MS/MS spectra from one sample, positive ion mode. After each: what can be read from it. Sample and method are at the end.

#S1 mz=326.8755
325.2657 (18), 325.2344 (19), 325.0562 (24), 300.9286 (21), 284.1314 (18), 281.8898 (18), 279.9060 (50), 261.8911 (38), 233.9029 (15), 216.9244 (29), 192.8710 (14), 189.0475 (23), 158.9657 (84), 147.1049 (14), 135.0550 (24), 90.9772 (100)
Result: Likely inorganic or metal-containing ion. A better scan would help confirm this. Confidence 0.72. RT 814 s.

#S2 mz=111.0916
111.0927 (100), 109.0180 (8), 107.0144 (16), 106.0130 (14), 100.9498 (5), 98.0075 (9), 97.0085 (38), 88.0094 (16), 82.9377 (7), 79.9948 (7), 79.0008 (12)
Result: Tentative composition C6H11N2+. A better scan would help confirm this. RT 815 s.

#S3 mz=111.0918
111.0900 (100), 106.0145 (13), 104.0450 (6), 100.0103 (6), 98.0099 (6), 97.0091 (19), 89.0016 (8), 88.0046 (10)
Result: Tentative composition C6H11N2+. A better scan would help confirm this. RT 816 s.

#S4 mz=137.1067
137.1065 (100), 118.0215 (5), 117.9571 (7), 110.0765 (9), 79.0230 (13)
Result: Tentative composition C8H13N2+. A better scan would help confirm this. RT 818 s.

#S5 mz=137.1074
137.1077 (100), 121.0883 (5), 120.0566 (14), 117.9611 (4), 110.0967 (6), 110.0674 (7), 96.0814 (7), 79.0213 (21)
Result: Tentative composition C8H13N2+. A better scan would help confirm this. RT 821 s.

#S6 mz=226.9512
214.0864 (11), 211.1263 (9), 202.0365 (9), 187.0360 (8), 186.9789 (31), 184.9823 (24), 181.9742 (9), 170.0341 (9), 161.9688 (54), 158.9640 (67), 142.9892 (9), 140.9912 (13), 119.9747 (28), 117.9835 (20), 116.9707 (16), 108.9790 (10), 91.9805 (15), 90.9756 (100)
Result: Likely inorganic or metal-containing ion. A better scan would help confirm this. Confidence 0.78. RT 821 s.

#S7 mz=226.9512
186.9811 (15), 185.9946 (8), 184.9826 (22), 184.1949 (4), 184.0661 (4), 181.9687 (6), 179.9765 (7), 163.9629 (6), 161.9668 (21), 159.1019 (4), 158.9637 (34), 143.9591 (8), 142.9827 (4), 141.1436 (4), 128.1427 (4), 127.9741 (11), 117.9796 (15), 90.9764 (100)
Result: Likely inorganic or metal-containing ion. Confidence 0.80. RT 823 s.

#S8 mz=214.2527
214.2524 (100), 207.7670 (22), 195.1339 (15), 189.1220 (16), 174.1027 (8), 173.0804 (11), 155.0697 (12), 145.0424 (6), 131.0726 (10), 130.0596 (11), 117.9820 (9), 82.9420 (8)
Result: Tentative composition C14H32N+. RT 824 s.

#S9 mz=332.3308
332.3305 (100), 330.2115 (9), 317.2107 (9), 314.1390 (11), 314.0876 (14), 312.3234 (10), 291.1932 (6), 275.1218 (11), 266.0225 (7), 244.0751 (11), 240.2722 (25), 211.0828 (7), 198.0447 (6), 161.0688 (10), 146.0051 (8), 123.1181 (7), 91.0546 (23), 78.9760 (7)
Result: Tentative composition C23H42N+. RT 825 s.

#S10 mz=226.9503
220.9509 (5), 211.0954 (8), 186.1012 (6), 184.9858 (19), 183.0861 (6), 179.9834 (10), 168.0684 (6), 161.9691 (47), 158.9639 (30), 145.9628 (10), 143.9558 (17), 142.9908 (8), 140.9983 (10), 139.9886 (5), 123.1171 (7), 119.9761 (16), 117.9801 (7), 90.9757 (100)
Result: Likely inorganic or metal-containing ion. Confidence 0.80. RT 828 s.

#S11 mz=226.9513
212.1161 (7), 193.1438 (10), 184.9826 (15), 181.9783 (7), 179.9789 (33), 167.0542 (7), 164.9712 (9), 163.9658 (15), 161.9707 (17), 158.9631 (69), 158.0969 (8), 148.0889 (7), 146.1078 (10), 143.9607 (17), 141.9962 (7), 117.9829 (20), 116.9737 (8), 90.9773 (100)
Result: Likely inorganic or metal-containing ion. A better scan would help confirm this. Confidence 0.78. RT 830 s.

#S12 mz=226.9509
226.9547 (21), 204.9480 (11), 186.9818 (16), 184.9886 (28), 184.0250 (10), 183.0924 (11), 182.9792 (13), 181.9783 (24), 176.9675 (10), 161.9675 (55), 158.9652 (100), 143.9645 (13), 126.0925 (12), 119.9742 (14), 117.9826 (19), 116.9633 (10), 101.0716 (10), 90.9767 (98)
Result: Likely inorganic or metal-containing ion. A better scan would help confirm this. Confidence 0.78. RT 831 s.

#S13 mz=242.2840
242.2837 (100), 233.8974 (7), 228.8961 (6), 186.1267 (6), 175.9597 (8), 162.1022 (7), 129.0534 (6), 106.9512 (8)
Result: The ion is C16H36N+. RT 832 s.

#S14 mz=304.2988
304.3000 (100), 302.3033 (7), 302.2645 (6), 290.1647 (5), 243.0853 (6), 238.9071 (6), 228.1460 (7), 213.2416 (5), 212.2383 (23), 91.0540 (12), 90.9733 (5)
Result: The ion is C21H38N+. RT 835 s.

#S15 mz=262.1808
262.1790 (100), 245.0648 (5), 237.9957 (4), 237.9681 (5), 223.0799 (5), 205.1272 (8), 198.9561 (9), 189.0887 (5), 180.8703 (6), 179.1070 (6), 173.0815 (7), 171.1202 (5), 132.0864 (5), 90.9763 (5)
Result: Tentative composition C16H24NO2+. A better scan would help confirm this. RT 835 s.

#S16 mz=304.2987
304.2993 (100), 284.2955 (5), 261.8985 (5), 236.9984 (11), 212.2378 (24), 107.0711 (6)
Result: The ion is C21H38N+. RT 835 s.

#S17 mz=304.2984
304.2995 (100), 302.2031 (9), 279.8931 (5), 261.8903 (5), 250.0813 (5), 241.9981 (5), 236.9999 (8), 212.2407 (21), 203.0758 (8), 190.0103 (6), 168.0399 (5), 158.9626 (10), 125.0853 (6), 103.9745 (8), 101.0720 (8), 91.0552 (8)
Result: Tentative composition C21H38N+. RT 838 s.

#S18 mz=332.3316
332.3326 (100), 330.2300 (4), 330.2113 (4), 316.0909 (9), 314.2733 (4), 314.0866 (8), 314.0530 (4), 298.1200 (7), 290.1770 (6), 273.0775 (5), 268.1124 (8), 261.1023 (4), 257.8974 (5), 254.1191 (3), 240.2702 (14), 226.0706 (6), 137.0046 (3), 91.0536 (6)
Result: The ion is C23H42N+. RT 838 s.

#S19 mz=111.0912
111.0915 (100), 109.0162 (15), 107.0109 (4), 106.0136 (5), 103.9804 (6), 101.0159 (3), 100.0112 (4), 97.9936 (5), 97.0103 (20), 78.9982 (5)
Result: Tentative composition C6H11N2+. A better scan would help confirm this. RT 839 s.

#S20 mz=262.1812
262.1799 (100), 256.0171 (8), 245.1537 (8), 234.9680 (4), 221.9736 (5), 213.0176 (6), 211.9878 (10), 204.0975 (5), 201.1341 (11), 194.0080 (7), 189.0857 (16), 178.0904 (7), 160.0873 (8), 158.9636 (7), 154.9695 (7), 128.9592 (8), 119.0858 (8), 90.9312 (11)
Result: Tentative composition C16H24NO2+. A better scan would help confirm this. RT 841 s.

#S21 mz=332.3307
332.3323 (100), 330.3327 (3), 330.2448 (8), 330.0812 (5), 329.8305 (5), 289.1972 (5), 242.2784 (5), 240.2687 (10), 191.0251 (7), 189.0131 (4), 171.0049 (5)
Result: Tentatively Benzyl-dimethyl-tetradecylammonium, CCCCCCCCCCCCCC[N+](C)(C)Cc1ccccc1 or a related isomer (C23H42N, [M]+). RT 842 s.

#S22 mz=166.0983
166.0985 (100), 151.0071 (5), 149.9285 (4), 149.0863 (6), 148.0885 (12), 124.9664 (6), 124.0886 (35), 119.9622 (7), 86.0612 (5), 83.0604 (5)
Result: Losses from the precursor: H2O to 148.0885, C2H2O to 124.0886. Fragments with one fitting formula: 83.0604 C4H7N2+. No formula scored well. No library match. RT 843 s.

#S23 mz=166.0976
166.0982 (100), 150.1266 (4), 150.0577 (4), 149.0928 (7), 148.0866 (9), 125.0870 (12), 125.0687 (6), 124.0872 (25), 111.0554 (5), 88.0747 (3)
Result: Tentative composition C8H12N3O+. A better scan would help confirm this. Confidence 0.80. RT 845 s.
Candidates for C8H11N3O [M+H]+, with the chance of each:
- N-(2,5-dimethylpyrimidin-4-yl)acetamide, CC(=O)Nc1nc(C)ncc1C (in silico), p=6%
- CC(=O)Nc1cnc(C)nc1C (in silico), p=3%
- CC(=O)Nc1nc(C)cnc1C (in silico), p=3%
- something else, p=88%
Annotated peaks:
- 88.0747 C4H10NO+ (C4H2N2 lost)
- 111.0554 C5H7N2O+ (C3H5N lost)
- 124.0872 C6H10N3+ (C2H2O lost)
- 148.0866 C8H10N3+ (H2O lost)
- 166.0982 precursor

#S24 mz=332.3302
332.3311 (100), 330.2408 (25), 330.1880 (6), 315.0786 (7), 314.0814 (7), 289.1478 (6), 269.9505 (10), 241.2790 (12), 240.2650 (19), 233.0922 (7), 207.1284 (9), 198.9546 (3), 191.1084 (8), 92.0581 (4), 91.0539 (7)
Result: The ion is C23H42N+. RT 847 s.

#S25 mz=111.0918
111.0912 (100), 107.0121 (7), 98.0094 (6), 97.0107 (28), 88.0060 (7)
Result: Tentative composition C6H11N2+. A better scan would help confirm this. RT 848 s.

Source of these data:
Instrument: maXis
Run type: blank
Dataset: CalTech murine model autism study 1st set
